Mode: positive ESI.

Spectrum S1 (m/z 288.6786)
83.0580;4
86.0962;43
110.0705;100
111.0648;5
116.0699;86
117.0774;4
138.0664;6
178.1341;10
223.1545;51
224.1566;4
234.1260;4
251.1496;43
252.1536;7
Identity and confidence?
Low-mass fragments fit 86.0962 C5H12N+. Possible markers: 86.0962 (leucine or isoleucine immonium). No formula scored well. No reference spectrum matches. tR 671 s.

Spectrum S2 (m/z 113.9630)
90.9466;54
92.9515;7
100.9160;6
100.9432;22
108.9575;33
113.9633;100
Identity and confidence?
Reads as inorganic or metal-containing ion. tR 671 s.

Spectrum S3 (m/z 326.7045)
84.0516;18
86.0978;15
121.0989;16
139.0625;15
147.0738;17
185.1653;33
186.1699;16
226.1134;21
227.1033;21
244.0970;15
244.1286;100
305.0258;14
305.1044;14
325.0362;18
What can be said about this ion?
Low-mass fragments fit 86.0978 C5H12N+. No formula scored well. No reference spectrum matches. tR 672 s.

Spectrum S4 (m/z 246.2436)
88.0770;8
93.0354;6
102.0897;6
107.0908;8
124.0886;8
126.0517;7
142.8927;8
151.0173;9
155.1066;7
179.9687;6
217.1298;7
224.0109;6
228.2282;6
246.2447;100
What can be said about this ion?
Best ion formula, uncertain: C14H32NO2+. A better scan would help confirm this. tR 684 s.

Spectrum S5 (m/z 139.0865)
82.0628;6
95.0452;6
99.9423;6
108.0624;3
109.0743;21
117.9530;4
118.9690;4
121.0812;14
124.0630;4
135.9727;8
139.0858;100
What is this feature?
Best ion formula, uncertain: C7H11N2O+. tR 685 s.

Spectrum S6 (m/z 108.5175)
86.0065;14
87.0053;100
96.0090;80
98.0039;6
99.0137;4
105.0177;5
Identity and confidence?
No formula scored well. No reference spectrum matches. tR 689 s.

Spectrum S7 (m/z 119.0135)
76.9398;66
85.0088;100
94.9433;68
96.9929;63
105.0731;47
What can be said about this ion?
Reads as inorganic or metal-containing ion. A better scan would help confirm this. tR 690 s.

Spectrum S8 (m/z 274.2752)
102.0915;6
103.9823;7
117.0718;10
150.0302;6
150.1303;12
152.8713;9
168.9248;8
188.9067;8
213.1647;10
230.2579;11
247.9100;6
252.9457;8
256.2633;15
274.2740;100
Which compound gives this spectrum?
Ion formula C16H36NO2+; adduct and structure open. A better scan would help confirm this. tR 691 s.

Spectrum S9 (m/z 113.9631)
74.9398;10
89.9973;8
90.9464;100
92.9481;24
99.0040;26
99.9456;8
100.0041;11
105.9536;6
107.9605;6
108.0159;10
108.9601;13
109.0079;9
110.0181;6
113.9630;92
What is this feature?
Reads as inorganic or metal-containing ion. tR 693 s.

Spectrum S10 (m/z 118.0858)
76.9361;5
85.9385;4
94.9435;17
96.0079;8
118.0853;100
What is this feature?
Best ion formula, uncertain: C5H12NO2+. tR 700 s.

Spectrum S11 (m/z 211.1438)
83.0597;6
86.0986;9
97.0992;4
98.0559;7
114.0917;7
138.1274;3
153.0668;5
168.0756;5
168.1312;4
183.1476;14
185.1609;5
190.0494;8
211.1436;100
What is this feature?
Tentatively Cyclo(proline-leucine), CC(C)CC1NC(=O)C2CCCN2C1=O or a related isomer (C11H18N2O2, [M+H]+). tR 715 s.

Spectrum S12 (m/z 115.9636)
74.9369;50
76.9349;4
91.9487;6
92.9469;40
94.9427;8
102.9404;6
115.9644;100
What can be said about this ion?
Reads as inorganic or metal-containing ion. tR 720 s.

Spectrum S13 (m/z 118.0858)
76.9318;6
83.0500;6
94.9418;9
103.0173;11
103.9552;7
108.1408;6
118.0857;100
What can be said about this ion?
Best ion formula, uncertain: C5H12NO2+. tR 736 s.

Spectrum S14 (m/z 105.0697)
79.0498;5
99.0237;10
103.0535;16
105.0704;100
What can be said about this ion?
Ion formula C8H9+; adduct and structure open. tR 739 s.

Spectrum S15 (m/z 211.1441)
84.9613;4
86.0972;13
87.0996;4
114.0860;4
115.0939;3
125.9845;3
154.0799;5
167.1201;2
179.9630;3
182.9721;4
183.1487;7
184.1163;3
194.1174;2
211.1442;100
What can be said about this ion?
Best ion formula, uncertain: C11H19N2O2+. tR 746 s.

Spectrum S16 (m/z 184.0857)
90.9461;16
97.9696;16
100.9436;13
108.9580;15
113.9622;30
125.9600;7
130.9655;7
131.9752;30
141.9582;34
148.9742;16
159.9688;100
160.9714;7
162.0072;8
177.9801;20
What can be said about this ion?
Reads as inorganic or metal-containing ion. tR 755 s.

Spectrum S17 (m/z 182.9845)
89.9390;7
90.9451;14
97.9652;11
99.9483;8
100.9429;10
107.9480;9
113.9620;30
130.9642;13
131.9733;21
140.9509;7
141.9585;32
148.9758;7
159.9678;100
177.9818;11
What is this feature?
Reads as inorganic or metal-containing ion. tR 755 s.

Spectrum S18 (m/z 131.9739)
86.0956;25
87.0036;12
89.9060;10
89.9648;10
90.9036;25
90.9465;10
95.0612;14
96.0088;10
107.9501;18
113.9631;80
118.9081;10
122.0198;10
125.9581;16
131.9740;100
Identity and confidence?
Reads as inorganic or metal-containing ion. tR 760 s.

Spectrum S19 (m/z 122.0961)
79.0474;4
90.9526;13
97.9991;6
99.0150;5
99.9491;11
100.9394;6
103.0405;7
103.0550;12
105.0687;100 = C8H9+ (NH3 lost)
107.0245;3
108.0112;5
113.9640;25
117.9545;3
122.0938;18
What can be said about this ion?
Ion formula C8H12N+; adduct and structure open. A better scan would help confirm this. tR 761 s.

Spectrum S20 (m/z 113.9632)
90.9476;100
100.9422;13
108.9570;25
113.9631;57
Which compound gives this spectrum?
Reads as inorganic or metal-containing ion. tR 764 s.

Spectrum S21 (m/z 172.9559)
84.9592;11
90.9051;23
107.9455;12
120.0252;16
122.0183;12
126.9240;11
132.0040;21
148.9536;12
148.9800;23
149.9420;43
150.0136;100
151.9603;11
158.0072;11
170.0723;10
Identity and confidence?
Reads as inorganic or metal-containing ion. A better scan would help confirm this. tR 769 s.

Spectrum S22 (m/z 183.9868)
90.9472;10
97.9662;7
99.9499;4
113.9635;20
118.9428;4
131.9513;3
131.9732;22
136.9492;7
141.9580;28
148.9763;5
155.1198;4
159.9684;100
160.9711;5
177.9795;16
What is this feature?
Reads as inorganic or metal-containing ion. tR 770 s.

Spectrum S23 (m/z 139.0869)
82.0273;9 = C4H4NO+ (C3H7N lost)
82.0569;6
88.9521;9
90.9474;9
100.9539;13
116.9670;7
117.9559;11
118.9422;10
121.0748;94 = C7H9N2+ (H2O lost)
122.9092;7
123.9688;12
126.9704;12
129.9585;10
139.0875;100 = C7H11N2O+ (precursor)
What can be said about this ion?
Likely formula C7H10N2O ([M+H]+, ion C7H11N2O+). tR 772 s.
Ranked candidates for C7H10N2O [M+H]+: 1-(1H-imidazol-2-yl)but-3-en-2-ol, C=CC(O)Cc1ncc[nH]1 35%; (5-cyclopropyl-1H-imidazol-2-yl)methanol, OCc1ncc(C2CC2)[nH]1 6%; 6-methyl-6,7-dihydro-5H-pyrrolo[1,2-a]imidazol-7-ol, CC1Cn2ccnc2C1O 5%; 5,6,7,8-tetrahydroimidazo[1,2-a]pyridin-6-ol, OC1CCc2nccn2C1 5%; other 49%

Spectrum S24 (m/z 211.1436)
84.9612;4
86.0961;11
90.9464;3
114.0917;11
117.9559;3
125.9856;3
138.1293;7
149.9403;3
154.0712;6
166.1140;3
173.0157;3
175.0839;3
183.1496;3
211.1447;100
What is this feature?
Tentatively Cyclo(proline-leucine), CC(C)CC1NC(=O)C2CCCN2C1=O or a related isomer (C11H18N2O2, [M+H]+). tR 778 s.

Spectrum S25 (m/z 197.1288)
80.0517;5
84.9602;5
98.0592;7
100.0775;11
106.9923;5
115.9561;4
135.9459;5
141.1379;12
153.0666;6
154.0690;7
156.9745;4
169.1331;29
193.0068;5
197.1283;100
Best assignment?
Best ion formula, uncertain: C10H17N2O2+. tR 778 s.

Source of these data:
Species named by the depositors: Escherichia coli
Instrument: maXis 4G
Sample: extract: solid-phase extraction, methanol eluate; material: culture supernatant; medium: tryptic soy broth
Project: AMG Bloom Attack
Repository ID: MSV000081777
